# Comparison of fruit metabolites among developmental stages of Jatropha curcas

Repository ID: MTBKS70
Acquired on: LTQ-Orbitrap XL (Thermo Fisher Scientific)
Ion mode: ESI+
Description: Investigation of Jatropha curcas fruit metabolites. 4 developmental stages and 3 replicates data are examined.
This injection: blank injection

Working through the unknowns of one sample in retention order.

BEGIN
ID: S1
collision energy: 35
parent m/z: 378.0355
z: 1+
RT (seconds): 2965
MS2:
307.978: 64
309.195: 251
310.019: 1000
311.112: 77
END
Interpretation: Reads as inorganic or metal-containing ion. This scan alone may not settle the call.

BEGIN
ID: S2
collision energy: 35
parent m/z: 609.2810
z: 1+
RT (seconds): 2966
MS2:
195.075: 169 (C9H11N2O3+)
236.186: 74 (C11H26NO4+)
365.221: 83 (C23H29N2O2+)
366.214: 116 (C16H32NO8+)
368.240: 67
369.223: 87
397.243: 600
398.252: 1000
436.255: 105
437.185: 113
448.221: 695
449.236: 965
577.398: 80
578.281: 310
END
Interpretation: Tentative composition C33H41N2O9+. This scan alone may not settle the call.

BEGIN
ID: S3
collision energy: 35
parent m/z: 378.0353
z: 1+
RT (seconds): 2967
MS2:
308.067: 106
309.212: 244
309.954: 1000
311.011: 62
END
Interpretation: Reads as inorganic or metal-containing ion. This scan alone may not settle the call.

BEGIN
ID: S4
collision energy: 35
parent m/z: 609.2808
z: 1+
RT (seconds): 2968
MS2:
195.097: 154 (C6H15N2O5+)
196.240: 62
236.163: 77 (C14H22NO2+)
365.220: 73
366.304: 146
368.278: 82
369.307: 93
397.253: 543
398.243: 1000
436.300: 74
437.186: 119
448.188: 600
449.243: 998
578.244: 374 (C32H36NO9+)
END
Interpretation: [M+H]+ of C33H40N2O9; best candidate, uncertain: Reserpine, COC(=O)C1C2CC3c4[nH]c5cc(OC)ccc5c4CCN3CC2CC(OC(=O)c2cc(OC)c(OC)c(OC)c2)C1OC. This scan alone may not settle the call.
Structure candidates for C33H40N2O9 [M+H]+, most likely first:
  Reserpine, COC(=O)C1C2CC3c4[nH]c5cc(OC)ccc5c4CCN3CC2CC(OC(=O)c2cc(OC)c(OC)c(OC)c2)C1OC (58%)
  Methoserpidine, COC(=O)C1C2CC3c4[nH]c5ccc(OC)cc5c4CCN3CC2CC(OC(=O)c2cc(OC)c(OC)c(OC)c2)C1OC (11%)
  none of these (31%)

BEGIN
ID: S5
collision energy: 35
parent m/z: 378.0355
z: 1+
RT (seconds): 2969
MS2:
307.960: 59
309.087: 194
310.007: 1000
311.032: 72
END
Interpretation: Reads as inorganic or metal-containing ion. This scan alone may not settle the call.

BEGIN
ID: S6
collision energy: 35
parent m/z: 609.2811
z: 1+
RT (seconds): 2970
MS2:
195.090: 171 (C13H11N2+)
196.154: 58
236.143: 72 (C17H18N+)
365.190: 61
366.299: 113
368.269: 64
369.299: 65
397.255: 551
398.259: 933
436.269: 85
437.183: 97
448.230: 558
449.195: 1000
578.335: 358
END
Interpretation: [M+H]+ of C33H40N2O9; best candidate, uncertain: Reserpine, COC(=O)C1C2CC3c4[nH]c5cc(OC)ccc5c4CCN3CC2CC(OC(=O)c2cc(OC)c(OC)c(OC)c2)C1OC. This scan alone may not settle the call.
Structure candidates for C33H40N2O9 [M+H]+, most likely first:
  Reserpine, COC(=O)C1C2CC3c4[nH]c5cc(OC)ccc5c4CCN3CC2CC(OC(=O)c2cc(OC)c(OC)c(OC)c2)C1OC (53%)
  Methoserpidine, COC(=O)C1C2CC3c4[nH]c5ccc(OC)cc5c4CCN3CC2CC(OC(=O)c2cc(OC)c(OC)c(OC)c2)C1OC (21%)
  none of these (26%)

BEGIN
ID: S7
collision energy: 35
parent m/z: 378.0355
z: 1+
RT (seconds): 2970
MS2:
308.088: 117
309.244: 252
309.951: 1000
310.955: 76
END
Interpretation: Reads as inorganic or metal-containing ion. This scan alone may not settle the call.

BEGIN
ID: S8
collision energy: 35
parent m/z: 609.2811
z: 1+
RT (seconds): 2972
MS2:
195.042: 165 (C8H7N2O4+)
196.061: 61 (C9H10NO4+)
236.130: 77
365.238: 84
366.264: 127
368.221: 85 (C23H30NO3+)
369.292: 94
397.242: 565
398.266: 1000
436.251: 108
437.215: 120
448.264: 584 (C32H34NO+)
449.198: 963
578.261: 348
END
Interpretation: Tentative composition C33H41N2O9+. This scan alone may not settle the call.

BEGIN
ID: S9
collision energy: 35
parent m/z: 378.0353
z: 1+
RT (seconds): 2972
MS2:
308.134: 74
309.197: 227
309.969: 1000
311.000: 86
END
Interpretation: Reads as inorganic or metal-containing ion. This scan alone may not settle the call.

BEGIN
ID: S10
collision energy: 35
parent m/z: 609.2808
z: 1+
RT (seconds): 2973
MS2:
195.020: 167
236.152: 71
365.223: 79
366.250: 115
368.236: 99 (C27H30N+)
369.265: 102
397.191: 598 (C26H25N2O2+)
398.240: 1000
436.137: 96 (C24H22NO7+)
437.210: 117
448.249: 686 (C28H34NO4+)
449.213: 921
577.415: 91
578.389: 331
END
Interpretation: Tentative composition C33H41N2O9+. This scan alone may not settle the call.

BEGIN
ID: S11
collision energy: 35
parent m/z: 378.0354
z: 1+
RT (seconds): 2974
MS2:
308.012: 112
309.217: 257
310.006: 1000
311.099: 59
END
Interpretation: Reads as inorganic or metal-containing ion. This scan alone may not settle the call.

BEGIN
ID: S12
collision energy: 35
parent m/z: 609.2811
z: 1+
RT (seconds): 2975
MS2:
195.103: 175 (C11H15O3+)
236.167: 69
365.273: 76
366.265: 120
368.270: 73
369.249: 90
397.258: 601
398.204: 979
436.241: 95
437.237: 133
448.152: 639
449.234: 1000 (C28H33O5+)
577.346: 62
578.283: 339
END
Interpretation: [M+H]+ of C33H40N2O9; best candidate, uncertain: Reserpine, COC(=O)C1C2CC3c4[nH]c5cc(OC)ccc5c4CCN3CC2CC(OC(=O)c2cc(OC)c(OC)c(OC)c2)C1OC. This scan alone may not settle the call.
Structure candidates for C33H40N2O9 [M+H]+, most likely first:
  Reserpine, COC(=O)C1C2CC3c4[nH]c5cc(OC)ccc5c4CCN3CC2CC(OC(=O)c2cc(OC)c(OC)c(OC)c2)C1OC (53%)
  Methoserpidine, COC(=O)C1C2CC3c4[nH]c5ccc(OC)cc5c4CCN3CC2CC(OC(=O)c2cc(OC)c(OC)c(OC)c2)C1OC (21%)
  none of these (26%)

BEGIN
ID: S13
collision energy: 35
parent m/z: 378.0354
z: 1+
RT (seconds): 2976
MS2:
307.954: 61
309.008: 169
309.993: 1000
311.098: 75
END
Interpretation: Reads as inorganic or metal-containing ion. This scan alone may not settle the call.

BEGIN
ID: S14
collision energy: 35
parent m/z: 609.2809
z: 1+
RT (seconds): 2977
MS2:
195.096: 195 (C6H15N2O5+)
236.128: 76 (C13H18NO3+)
365.286: 65 (C26H37O+)
366.255: 126
368.182: 76
369.290: 93
397.229: 595 (C27H29N2O+)
398.186: 932
436.125: 103
437.257: 152
448.238: 639
449.271: 1000 (C29H37O4+)
577.320: 76
578.273: 324
END
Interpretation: [M+H]+ of C33H40N2O9; best candidate, uncertain: Reserpine, COC(=O)C1C2CC3c4[nH]c5cc(OC)ccc5c4CCN3CC2CC(OC(=O)c2cc(OC)c(OC)c(OC)c2)C1OC. This scan alone may not settle the call.
Structure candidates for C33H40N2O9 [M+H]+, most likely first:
  Reserpine, COC(=O)C1C2CC3c4[nH]c5cc(OC)ccc5c4CCN3CC2CC(OC(=O)c2cc(OC)c(OC)c(OC)c2)C1OC (52%)
  Methoserpidine, COC(=O)C1C2CC3c4[nH]c5ccc(OC)cc5c4CCN3CC2CC(OC(=O)c2cc(OC)c(OC)c(OC)c2)C1OC (10%)
  none of these (38%)

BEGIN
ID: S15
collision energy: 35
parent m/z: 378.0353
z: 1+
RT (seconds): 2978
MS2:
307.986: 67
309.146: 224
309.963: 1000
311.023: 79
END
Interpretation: Reads as inorganic or metal-containing ion. This scan alone may not settle the call.
